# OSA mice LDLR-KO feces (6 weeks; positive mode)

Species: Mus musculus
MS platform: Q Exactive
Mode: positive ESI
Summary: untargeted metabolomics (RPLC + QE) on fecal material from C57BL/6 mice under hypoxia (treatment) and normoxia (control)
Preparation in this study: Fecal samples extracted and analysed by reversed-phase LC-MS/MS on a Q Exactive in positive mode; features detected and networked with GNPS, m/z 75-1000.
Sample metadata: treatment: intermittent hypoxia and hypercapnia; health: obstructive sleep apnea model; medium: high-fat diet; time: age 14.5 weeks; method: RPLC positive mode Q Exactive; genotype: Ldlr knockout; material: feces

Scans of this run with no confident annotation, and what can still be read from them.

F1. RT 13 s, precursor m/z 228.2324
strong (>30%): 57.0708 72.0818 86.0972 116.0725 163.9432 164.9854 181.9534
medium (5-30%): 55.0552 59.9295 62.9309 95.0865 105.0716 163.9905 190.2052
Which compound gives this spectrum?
Likely inorganic or metal-containing ion. This scan alone may not settle the call. (p = 0.78)

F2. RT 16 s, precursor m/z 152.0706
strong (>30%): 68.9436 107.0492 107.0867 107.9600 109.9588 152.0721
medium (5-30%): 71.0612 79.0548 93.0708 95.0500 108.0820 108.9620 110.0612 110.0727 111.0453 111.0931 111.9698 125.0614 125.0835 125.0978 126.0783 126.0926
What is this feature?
Likely formula C8H9NO2 ([M+H]+, ion C8H10NO2+). Some main peaks are unassigned, so the spectrum may be mixed.

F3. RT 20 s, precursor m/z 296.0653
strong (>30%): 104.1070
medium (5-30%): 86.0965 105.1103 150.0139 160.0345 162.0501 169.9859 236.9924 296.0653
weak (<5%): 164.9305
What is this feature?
Likely Glycero-3-phosphocholine, C[N+](C)(C)CCOP(=O)([O-])OCC(O)CO (C8H20NO6P, [M+K]+). Another ion of the same compound would help confirm this. (p = 0.77).
Assigned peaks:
m/z 296.0653 precursor
m/z 236.9924 C5H11KO6P+ (piece *CCOP(=O)([O-])OCC(O)CO)
m/z 104.1070 C5H14NO+ choline
m/z 86.0965 C5H12N+

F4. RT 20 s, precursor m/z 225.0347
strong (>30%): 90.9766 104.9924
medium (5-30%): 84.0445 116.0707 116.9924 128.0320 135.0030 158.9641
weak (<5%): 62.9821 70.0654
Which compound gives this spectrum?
Low-mass fragments fit 84.0445 C4H6NO+. Formula: undetermined. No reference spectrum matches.

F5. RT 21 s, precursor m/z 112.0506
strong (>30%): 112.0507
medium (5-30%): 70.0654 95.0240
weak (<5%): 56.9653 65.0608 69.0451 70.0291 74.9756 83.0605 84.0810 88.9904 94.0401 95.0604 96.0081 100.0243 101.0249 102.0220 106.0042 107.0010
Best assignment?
Likely formula C4H5N3O ([M+H]+, ion C4H6N3O+).

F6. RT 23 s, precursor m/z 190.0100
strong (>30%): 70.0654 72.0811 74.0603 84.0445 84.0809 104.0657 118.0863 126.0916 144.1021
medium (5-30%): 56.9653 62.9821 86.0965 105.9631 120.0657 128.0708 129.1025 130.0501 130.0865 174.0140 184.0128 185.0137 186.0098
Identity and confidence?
Formula: undetermined. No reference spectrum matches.

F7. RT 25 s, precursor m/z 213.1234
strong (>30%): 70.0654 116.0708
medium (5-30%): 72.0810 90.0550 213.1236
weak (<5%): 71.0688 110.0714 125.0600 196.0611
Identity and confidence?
Tentatively Pro-Pro, O=C(O)C1CCCN1C(=O)C1CCCN1 or a related isomer (C10H16N2O3, [M+H]+). Class: Carboxylic acids and derivatives. (p = 0.57).
Chance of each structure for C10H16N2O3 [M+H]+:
Pro-Pro, O=C(O)C1CCCN1C(=O)C1CCCN1, p=57%
other, p=43%
Assigned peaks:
m/z 213.1236 precursor
m/z 116.0708 C5H10NO2+ (C5H7NO lost)
m/z 90.0550 C3H8NO2+ (C7H9NO lost)
m/z 72.0810 C4H10N+ (C6H7NO3 lost)
m/z 70.0654 C4H8N+ (C6H9NO3 lost)

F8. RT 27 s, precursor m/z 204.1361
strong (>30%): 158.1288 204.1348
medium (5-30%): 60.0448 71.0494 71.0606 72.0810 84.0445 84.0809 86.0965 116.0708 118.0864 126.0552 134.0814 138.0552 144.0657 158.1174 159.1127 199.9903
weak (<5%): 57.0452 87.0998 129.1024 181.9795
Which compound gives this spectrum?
Best ion formula, uncertain: C8H18N3O3+. (p = 0.83).
Assigned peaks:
m/z 204.1348 precursor
m/z 159.1127 C7H15N2O2+ (CH3NO lost)
m/z 158.1288 C7H16N3O+ (CH2O2 lost)
m/z 144.0657 C6H10NO3+ (C2H8N2 lost)
m/z 134.0814 C5H12NO3+ (C3H6N2 lost)
m/z 129.1024 C6H13N2O+ (C2H5NO2 lost)
m/z 126.0552 C6H8NO2+ (C2H10N2O lost)
m/z 118.0864 C5H12NO2+ (C3H6N2O lost)
m/z 116.0708 C5H10NO2+ (C3H8N2O lost)
m/z 86.0965 C5H12N+ (C3H6N2O3 lost)
m/z 84.0809 C5H10N+ (C3H8N2O3 lost)
m/z 84.0445 C4H6NO+ (C4H12N2O2 lost)
m/z 72.0810 C4H10N+ (C4H8N2O3 lost)
m/z 71.0606 C3H7N2+ (C5H11NO3 lost)
m/z 71.0494 C4H7O+ (C4H11N3O2 lost)
m/z 60.0448 C2H6NO+ (C6H12N2O2 lost)
m/z 57.0452 C2H5N2+ (C6H13NO3 lost)
